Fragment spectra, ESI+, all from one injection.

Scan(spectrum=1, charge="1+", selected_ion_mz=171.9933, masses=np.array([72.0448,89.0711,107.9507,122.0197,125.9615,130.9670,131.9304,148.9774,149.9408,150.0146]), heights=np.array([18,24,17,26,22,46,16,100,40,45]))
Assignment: Likely inorganic or metal-containing ion. Observed at 1.7 min.

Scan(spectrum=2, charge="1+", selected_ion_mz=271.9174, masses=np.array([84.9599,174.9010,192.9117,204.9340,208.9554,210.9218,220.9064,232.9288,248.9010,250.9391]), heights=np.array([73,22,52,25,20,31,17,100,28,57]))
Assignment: Likely inorganic or metal-containing ion. Observed at 1.2 min.

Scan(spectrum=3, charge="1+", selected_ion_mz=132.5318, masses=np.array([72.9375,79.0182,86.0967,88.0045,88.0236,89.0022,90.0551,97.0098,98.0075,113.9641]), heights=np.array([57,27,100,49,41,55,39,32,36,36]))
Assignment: Unknown. Observed at 1.4 min.

Scan(spectrum=4, charge="1+", selected_ion_mz=236.1133, masses=np.array([57.0340,88.0759,117.0551,154.9421,159.0655,160.0687,172.9529,172.9781,190.9636,195.9691]), heights=np.array([10,5,4,6,100,9,19,11,7,5]), ann=["C3H5O+ (C6H13NO5 lost)","","","","C7H11O4+ (C2H7NO2 lost)","","","","",""])
Assignment: [M+NH4]+ of C9H14O6; best candidate, uncertain: triacetin, CC(=O)OCC(COC(C)=O)OC(C)=O. Observed at 1.6 min.
Candidates for C9H14O6 [M+NH4]+, with the chance of each: triacetin, CC(=O)OCC(COC(C)=O)OC(C)=O (67%) | other (33%)

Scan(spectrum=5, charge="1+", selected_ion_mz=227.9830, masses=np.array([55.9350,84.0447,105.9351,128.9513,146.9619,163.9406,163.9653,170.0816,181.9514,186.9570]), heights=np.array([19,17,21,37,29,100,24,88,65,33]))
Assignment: Likely inorganic or metal-containing ion. Observed at 1.2 min.

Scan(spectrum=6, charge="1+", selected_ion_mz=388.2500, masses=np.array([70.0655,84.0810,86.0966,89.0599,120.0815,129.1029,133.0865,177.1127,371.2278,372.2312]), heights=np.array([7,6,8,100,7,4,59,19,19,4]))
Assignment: Low-mass fragments fit 133.0865 C6H13O3+, 120.0815 C8H10N+, 89.0599 C4H9O2+, 86.0966 C5H12N+, 84.0810 C5H10N+, 70.0655 C4H8N+. Observed at 2.0 min.

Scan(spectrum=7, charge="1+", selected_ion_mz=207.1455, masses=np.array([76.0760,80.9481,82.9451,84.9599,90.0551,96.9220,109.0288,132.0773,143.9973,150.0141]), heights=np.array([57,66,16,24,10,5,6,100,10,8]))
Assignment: Low-mass fragments fit 90.0551 C3H8NO2+, 76.0760 C3H10NO+. Observed at 0.3 min.

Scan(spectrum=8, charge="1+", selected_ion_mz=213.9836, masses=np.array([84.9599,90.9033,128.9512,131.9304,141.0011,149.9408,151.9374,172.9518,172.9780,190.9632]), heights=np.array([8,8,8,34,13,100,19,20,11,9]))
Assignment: Likely inorganic or metal-containing ion. Observed at 0.7 min.

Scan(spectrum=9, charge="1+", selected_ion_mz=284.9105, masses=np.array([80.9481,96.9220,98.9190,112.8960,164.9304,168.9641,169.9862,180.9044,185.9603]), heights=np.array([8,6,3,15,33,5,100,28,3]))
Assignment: Likely inorganic or metal-containing ion. Observed at 0.3 min.

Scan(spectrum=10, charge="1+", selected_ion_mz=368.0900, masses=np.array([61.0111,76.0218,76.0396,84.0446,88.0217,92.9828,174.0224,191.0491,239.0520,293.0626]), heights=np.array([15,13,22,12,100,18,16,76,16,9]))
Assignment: Candidate ion formulas, none certain: C16H19FN3O2S2+ (96% of fragment height). The first would be C16H18FN3O2S2 as [M+H]+. Under C16H19FN3O2S2+: peaks explained: 92.9828 C2H5S2+, 88.0217 C3H6NS+, 84.0446 C4H6NO+, 76.0396 C2H6NO2+, 76.0218 C2H6NS+, 61.0111 C2H5S+. Observed at 0.6 min.

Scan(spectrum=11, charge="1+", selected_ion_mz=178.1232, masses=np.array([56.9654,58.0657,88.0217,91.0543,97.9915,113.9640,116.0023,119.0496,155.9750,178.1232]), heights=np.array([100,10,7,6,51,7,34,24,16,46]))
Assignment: Tentative composition C11H16NO+. The call may need more than this one scan. Much of the strong signal is not assigned to this ion. Observed at 1.7 min.

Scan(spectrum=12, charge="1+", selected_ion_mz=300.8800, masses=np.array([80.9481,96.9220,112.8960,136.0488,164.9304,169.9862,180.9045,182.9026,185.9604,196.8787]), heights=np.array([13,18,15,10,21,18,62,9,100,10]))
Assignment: Likely inorganic or metal-containing ion. Observed at 0.3 min.

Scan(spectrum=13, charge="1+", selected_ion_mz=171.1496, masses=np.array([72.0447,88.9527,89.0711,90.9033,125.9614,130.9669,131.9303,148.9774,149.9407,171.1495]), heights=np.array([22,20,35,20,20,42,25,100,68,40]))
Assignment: Tentative composition C9H19N2O+. Much of the strong signal is not assigned to this ion. Observed at 0.7 min.

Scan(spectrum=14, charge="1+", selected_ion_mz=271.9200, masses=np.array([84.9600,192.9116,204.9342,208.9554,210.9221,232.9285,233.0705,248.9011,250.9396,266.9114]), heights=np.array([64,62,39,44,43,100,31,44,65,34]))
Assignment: Likely inorganic or metal-containing ion. Observed at 1.6 min.

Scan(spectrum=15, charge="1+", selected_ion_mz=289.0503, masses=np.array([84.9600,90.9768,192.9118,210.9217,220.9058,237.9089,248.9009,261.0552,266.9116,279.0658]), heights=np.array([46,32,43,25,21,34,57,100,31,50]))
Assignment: Mass differences fit CO to 261.0552. Observed at 1.1 min.

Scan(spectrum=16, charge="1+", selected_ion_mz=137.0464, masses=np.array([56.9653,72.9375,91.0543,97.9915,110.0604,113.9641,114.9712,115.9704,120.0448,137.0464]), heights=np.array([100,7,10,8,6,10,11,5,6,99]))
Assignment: Tentative composition C5H5N4O+. The call may need more than this one scan. Much of the strong signal is not assigned to this ion. Observed at 0.1 min.

Scan(spectrum=17, charge="1+", selected_ion_mz=74.0604, masses=np.array([55.0548,56.0500,56.0581,57.0340,57.0453,57.0704,58.0657,59.0496,59.0735,74.0604]), heights=np.array([4,75,13,21,3,3,16,4,12,100]), ann=["","C3H6N+ (H2O lost)","","C3H5O+ (NH3 lost)","","","","","","C3H8NO+ (precursor)"])
Assignment: Likely formula C3H7NO ([M+H]+, ion C3H8NO+). Observed at 0.4 min.
Candidates for C3H7NO [M+H]+, with the chance of each: Aminoacetone, CC(=O)CN (31%) | other (69%)

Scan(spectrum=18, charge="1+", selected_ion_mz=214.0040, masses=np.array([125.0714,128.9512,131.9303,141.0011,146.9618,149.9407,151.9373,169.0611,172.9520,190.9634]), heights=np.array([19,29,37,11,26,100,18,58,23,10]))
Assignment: Likely inorganic or metal-containing ion. Observed at 0.5 min.

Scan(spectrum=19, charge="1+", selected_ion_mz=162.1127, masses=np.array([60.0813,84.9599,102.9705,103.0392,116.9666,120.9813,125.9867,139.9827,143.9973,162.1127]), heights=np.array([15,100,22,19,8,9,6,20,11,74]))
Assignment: Ion formula C7H16NO3+; adduct and structure open. Much of the strong signal is not assigned to this ion. Observed at 0.8 min.

Scan(spectrum=20, charge="1+", selected_ion_mz=76.0396, masses=np.array([58.0293,58.0657,59.0735,76.0397]), heights=np.array([34,10,9,100]), ann=["C2H4NO+ (H2O lost)","","","C2H6NO2+ (precursor)"])
Assignment: Tentative composition C2H6NO2+. Observed at 1.7 min.
Candidates for C2H5NO2 [M+H]+, with the chance of each: Glycine, NCC(=O)O (18%) | 2-hydroxyacetamide, NC(=O)CO (10%) | 2-aminooxiran-2-ol, NC1(O)CO1 (5%) | 3-aminooxiran-2-ol, NC1OC1O (4%) | Acetohydroxamic acid, CC(=O)NO (4%) | other (59%)

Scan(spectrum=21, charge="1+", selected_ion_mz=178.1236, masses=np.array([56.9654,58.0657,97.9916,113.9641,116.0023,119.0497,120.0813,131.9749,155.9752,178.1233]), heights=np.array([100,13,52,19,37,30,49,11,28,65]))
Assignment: Tentative composition C11H16NO+. Much of the strong signal is not assigned to this ion. Observed at 1.4 min.

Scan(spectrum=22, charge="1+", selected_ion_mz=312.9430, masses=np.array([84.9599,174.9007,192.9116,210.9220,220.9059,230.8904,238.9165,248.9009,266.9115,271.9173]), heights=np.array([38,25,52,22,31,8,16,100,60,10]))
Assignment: Likely inorganic or metal-containing ion. Observed at 1.6 min.

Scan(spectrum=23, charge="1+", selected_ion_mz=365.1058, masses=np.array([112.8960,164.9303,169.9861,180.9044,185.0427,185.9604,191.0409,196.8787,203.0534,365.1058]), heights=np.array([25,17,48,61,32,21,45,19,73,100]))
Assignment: Tentative composition C12H22NaO11+. Observed at 0.3 min.

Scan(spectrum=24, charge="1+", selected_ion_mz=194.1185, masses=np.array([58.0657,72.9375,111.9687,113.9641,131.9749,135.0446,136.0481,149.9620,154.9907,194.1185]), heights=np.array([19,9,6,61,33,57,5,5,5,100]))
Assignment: Likely formula C11H15NO2 ([M+H]+, ion C11H16NO2+). Observed at 1.7 min.

Scan(spectrum=25, charge="1+", selected_ion_mz=73.0652, masses=np.array([53.0028,55.0548,56.0501,56.0582,57.0341,57.0579,73.0652]), heights=np.array([7,100,12,7,5,31,42]), ann=["","C4H7+ (H2O lost)","","","C3H5O+ (CH4 lost)","","C4H9O+ (precursor)"])
Assignment: Likely formula C4H8O ([M+H]+, ion C4H9O+). Observed at 1.5 min.
Candidates for C4H8O [M+H]+, with the chance of each: 2-methylpropanal, CC(C)C=O (39%) | Butanone, CCC(C)=O (11%) | other (50%)

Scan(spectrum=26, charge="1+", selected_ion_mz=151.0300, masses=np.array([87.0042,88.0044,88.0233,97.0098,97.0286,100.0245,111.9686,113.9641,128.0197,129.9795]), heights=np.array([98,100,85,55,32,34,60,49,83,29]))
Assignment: No confident match or formula. Observed at 0.8 min.

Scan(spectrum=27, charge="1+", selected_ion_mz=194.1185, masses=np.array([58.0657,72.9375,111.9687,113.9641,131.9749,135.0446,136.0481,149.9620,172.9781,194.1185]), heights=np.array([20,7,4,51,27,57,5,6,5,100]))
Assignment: Likely formula C11H15NO2 ([M+H]+, ion C11H16NO2+). Observed at 1.2 min.

Scan(spectrum=28, charge="1+", selected_ion_mz=264.1447, masses=np.array([62.0605,72.0812,84.0811,85.0286,102.0916,122.0717,123.1174,146.1180,172.9526,195.9689]), heights=np.array([21,50,14,40,100,25,35,34,47,22]), ann=["C2H8NO+","C4H10N+ (C7H12O6 lost)","C5H10N+ (C6H12O6 lost)","C4H5O2+ (C7H17NO4 lost)","C5H12NO+ (C6H10O5 lost)","","C9H15+ (C2H7NO6 lost)","C7H16NO2+ (C4H6O4 lost)","",""])
Assignment: Tentative composition C11H22NO6+. The call may need more than this one scan. Observed at 1.7 min.

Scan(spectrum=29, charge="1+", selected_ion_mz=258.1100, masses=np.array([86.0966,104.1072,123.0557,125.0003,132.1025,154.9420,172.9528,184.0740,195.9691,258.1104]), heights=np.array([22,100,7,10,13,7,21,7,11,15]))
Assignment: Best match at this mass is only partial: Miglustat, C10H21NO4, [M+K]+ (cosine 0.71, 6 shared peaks). Candidate ion formulas, none certain: C8H21NO6P+ (49% of fragment height). Low-mass fragments fit 132.1025 C6H14NO2+, 123.0557 C6H7N2O+, 104.1072 C5H14NO+, 86.0966 C5H12N+. Observed at 0.4 min.

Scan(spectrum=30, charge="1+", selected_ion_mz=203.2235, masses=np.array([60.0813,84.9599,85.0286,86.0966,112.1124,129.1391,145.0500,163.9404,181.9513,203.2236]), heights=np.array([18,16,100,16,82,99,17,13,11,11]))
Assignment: Ion formula C10H27N4+; adduct and structure open. Much of the strong signal is not assigned to this ion. Observed at 0.7 min.

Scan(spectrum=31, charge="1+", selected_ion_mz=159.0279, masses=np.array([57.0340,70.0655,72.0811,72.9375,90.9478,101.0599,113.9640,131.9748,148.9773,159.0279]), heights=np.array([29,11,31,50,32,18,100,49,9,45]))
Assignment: Likely inorganic or metal-containing ion. This scan alone may not settle the call. Observed at 0.4 min.

Scan(spectrum=32, charge="1+", selected_ion_mz=132.1024, masses=np.array([69.0702,86.0965,87.0999,90.0550]), heights=np.array([5,100,6,29]), ann=["C5H9+ (CH5NO2 lost)","C5H12N+ (CH2O2 lost)","","C3H8NO2+ (C3H6 lost)"])
Assignment: [M+H]+ of C6H13NO2; a weak lead is Leucine, CC(C)CC(N)C(=O)O or something close to it. Class: Carboxylic acids and derivatives. Observed at 0.4 min.
Candidates for C6H13NO2 [M+H]+, with the chance of each: Leucine, CC(C)CC(N)C(=O)O (55%) | Isoleucine, CCC(C)C(N)C(=O)O (6%) | other (39%)

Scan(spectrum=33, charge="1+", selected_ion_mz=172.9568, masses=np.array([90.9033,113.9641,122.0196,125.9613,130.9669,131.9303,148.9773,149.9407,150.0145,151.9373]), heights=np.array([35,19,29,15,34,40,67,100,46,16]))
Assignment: Likely inorganic or metal-containing ion. Observed at 0.9 min.

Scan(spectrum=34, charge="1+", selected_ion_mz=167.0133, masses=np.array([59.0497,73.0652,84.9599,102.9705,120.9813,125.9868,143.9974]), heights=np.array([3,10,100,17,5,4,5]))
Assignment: Likely inorganic or metal-containing ion. Observed at 1.5 min.

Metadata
Sample origin: Mus musculus
Mass spectrometer: Q Exactive
Study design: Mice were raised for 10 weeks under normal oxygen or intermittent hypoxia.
Sample metadata: material: pulmonary artery
Project: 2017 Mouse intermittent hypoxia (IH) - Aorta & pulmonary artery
